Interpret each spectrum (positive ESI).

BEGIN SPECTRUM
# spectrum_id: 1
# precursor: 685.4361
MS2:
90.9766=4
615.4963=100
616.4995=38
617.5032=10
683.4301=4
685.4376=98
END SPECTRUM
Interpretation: Ion formula C42H63NaO4P+; adduct and structure open. Another ion of the same compound would help confirm this. Much of the strong signal is not assigned to this ion. Retention 12.0 min.

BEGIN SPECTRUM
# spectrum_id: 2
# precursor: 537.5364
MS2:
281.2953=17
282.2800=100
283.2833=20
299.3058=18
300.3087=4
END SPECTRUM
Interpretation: Ion formula C34H69N2O2+; adduct and structure open. Retention 11.9 min.

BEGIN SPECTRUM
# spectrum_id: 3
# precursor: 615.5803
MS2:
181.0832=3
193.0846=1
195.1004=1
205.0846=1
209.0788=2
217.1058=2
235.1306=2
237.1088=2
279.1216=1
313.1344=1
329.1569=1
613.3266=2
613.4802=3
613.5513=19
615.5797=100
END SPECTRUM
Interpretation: Ion formula C38H76N2NaO2+; adduct and structure open. Another ion of the same compound would help confirm this. Retention 11.7 min.

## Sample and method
Source given for the study: food metagenome
MS platform: maXis
Preparation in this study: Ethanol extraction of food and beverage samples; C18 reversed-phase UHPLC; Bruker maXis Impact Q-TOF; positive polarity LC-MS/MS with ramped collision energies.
Sample: extract: ethanol; material: food and beverage; method: C18 RP-UHPLC, Bruker maXis Impact Q-TOF, positive mode LC-MS/MS
Title: Global Foodomics dataset 3500
